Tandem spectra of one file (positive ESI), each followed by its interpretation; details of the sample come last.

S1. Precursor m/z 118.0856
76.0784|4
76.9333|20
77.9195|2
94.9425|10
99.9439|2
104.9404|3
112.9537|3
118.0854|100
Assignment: Ion formula C5H12NO2+; adduct and structure open. A better scan would help confirm this. Eluted at 700 s.

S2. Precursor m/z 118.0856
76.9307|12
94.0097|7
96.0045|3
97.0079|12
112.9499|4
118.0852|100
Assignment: Ion formula probably C5H12NO2+. Eluted at 701 s.

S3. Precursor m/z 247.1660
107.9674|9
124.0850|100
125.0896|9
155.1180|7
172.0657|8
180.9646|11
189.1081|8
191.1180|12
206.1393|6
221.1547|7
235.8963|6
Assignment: Ion formula C12H19N6+; adduct and structure open. A better scan would help confirm this. Eluted at 708 s.
Annotated peaks: 124.0850 C6H10N3+; 206.1393 C10H16N5+ (C2H3N lost)

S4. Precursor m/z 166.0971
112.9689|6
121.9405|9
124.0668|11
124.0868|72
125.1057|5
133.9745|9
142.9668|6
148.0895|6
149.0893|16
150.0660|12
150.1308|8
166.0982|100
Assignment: Ion formula probably C8H12N3O+. Eluted at 720 s.
Annotated peaks: 124.0868 C6H10N3+ (C2H2O lost); 150.0660 C7H8N3O+ (CH4 lost); 166.0982 C8H12N3O+ (precursor)

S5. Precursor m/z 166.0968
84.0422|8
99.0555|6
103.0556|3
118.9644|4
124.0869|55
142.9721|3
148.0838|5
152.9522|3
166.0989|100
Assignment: C8H12N3O+; most likely C8H11N3O as [M+H]+. No structure assigned. Eluted at 721 s.
Annotated peaks: 99.0555 C4H7N2O+ (C4H5N lost); 124.0869 C6H10N3+ (C2H2O lost); 166.0989 C8H12N3O+ (precursor)
Ranked candidates for C8H11N3O [M+H]+: CC(=O)Nc1ccc(C)c(N)n1 (in silico) (8%); CC(=O)Nc1cc(C)cc(N)n1 (in silico) (4%); CC(=O)Nc1nc(N)ccc1C (in silico) (3%); other (85%)

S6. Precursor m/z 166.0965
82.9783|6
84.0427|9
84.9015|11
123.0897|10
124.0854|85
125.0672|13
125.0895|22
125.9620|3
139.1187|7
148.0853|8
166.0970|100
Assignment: C8H12N3O+; most likely C8H11N3O as [M+H]+. No structure assigned. A better scan would help confirm this. Eluted at 723 s.
Annotated peaks: 84.0427 C4H6NO+ (C4H6N2 lost); 124.0854 C6H10N3+ (C2H2O lost); 148.0853 C8H10N3+ (H2O lost); 166.0970 C8H12N3O+ (precursor)
Ranked candidates for C8H11N3O [M+H]+: N-(2,5-dimethylpyrimidin-4-yl)acetamide, CC(=O)Nc1nc(C)ncc1C (in silico) (7%); CC(=O)Nc1cnc(C)nc1C (in silico) (3%); CC(=O)Nc1nc(C)cnc1C (in silico) (3%); other (87%)

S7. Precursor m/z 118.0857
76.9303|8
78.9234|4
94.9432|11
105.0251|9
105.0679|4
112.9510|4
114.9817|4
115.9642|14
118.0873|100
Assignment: Ion formula probably C5H12NO2+. A better scan would help confirm this. Eluted at 738 s.

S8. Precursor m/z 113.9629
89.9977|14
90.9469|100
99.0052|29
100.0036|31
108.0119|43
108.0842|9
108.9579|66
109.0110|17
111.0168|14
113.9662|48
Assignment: Likely inorganic or metal-containing ion. Eluted at 738 s.

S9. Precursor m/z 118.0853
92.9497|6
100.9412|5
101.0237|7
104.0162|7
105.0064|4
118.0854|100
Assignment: Ion formula C5H12NO2+; adduct and structure open. A better scan would help confirm this. Eluted at 741 s.

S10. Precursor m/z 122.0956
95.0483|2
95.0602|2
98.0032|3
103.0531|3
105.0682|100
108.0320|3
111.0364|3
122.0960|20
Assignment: Ion formula C8H12N+; adduct and structure open. A better scan would help confirm this. Eluted at 743 s.
Annotated peaks: 105.0682 C8H9+ (NH3 lost); 122.0960 C8H12N+ (precursor)

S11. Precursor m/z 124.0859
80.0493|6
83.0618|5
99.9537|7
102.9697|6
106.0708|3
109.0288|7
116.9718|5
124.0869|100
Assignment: Ion formula probably C6H10N3+. A better scan would help confirm this. Eluted at 745 s.

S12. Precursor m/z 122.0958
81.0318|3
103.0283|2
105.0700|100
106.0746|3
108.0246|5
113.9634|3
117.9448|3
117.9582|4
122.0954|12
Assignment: Ion formula C8H12N+; adduct and structure open. A better scan would help confirm this. Eluted at 748 s.
Annotated peaks: 105.0700 C8H9+ (NH3 lost); 122.0954 C8H12N+ (precursor)

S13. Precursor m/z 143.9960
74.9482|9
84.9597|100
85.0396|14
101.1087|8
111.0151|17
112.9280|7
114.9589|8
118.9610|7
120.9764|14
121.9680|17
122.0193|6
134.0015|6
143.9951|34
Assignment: Likely inorganic or metal-containing ion. A better scan would help confirm this. Eluted at 750 s.

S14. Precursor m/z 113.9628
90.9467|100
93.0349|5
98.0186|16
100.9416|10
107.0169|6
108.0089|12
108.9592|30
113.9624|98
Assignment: Probably not a sample metabolite as such: iron adduct ion, FeC2H4NO+. A better scan would help confirm this. Eluted at 750 s.

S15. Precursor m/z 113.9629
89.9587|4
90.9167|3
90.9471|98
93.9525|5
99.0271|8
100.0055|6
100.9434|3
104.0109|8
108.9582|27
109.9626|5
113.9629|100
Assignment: Probably not a sample metabolite as such: iron adduct ion, FeC2H4NO+. A better scan would help confirm this. Eluted at 751 s.

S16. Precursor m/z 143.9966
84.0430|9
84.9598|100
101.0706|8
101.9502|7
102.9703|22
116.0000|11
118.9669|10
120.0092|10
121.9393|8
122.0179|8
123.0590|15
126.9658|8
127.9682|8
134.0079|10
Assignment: Likely inorganic or metal-containing ion. A better scan would help confirm this. Eluted at 751 s.

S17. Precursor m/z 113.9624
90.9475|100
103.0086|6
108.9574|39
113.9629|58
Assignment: Probably not a sample metabolite as such: iron adduct ion, FeC2H4NO+. A better scan would help confirm this. Eluted at 752 s.

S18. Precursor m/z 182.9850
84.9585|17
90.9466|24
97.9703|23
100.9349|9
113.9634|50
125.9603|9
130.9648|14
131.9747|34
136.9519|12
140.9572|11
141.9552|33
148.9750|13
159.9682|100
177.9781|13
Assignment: Likely inorganic or metal-containing ion. A better scan would help confirm this. Eluted at 755 s.

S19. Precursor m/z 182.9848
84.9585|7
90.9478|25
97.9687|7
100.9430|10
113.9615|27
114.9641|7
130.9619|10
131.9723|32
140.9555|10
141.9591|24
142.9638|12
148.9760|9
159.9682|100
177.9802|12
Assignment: Likely inorganic or metal-containing ion. Eluted at 756 s.

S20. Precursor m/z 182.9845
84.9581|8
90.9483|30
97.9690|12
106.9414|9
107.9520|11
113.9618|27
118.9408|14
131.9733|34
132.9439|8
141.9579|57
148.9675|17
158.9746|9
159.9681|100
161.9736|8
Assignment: Likely inorganic or metal-containing ion. Eluted at 757 s.

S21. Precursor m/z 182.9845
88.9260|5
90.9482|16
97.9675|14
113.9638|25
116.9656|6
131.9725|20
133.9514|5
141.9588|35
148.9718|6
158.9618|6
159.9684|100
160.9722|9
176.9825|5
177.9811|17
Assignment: Likely inorganic or metal-containing ion. Eluted at 757 s.

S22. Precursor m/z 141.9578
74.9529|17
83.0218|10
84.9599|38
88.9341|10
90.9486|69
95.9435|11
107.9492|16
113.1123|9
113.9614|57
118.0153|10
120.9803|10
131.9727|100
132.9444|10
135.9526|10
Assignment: Likely inorganic or metal-containing ion. Eluted at 758 s.

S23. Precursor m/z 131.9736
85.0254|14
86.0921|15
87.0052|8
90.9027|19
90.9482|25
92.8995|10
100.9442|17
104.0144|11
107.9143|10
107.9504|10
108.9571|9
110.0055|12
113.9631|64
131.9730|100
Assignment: Probably not a sample metabolite as such: iron adduct ion, FeC2H6NO2+. A better scan would help confirm this. Eluted at 758 s.

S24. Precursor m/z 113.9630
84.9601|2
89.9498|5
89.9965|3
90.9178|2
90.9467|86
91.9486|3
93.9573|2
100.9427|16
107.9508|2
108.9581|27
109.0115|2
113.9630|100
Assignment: Probably not a sample metabolite as such: iron adduct ion, FeC2H4NO+. A better scan would help confirm this. Eluted at 758 s.

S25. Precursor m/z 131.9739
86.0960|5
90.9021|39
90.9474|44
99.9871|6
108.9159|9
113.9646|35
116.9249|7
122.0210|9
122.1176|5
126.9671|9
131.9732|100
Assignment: Probably not a sample metabolite as such: iron adduct ion, FeC2H6NO2+. Eluted at 759 s.

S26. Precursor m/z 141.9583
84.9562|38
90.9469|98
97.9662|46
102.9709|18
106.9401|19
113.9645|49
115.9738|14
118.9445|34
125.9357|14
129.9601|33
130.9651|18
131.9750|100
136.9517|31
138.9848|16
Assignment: Likely inorganic or metal-containing ion. Eluted at 759 s.

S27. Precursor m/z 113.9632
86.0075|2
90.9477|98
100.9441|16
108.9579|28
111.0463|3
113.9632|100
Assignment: Likely inorganic or metal-containing ion. Eluted at 760 s.

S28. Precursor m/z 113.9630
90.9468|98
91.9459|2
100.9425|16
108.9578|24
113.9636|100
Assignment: Probably not a sample metabolite as such: iron adduct ion, FeC2H4NO+. A better scan would help confirm this. Eluted at 761 s.

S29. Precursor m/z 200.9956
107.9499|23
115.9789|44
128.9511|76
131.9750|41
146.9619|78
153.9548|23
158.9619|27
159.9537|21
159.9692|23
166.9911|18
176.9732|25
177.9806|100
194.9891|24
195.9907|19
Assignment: Likely inorganic or metal-containing ion. Eluted at 761 s.

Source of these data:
Organism listed for the study: Escherichia coli
MS platform: maXis 4G
Sample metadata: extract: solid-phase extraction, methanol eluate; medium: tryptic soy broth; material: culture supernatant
Project: AMG Bloom Attack
Tags: bacteria, cultures, bloom
Accession: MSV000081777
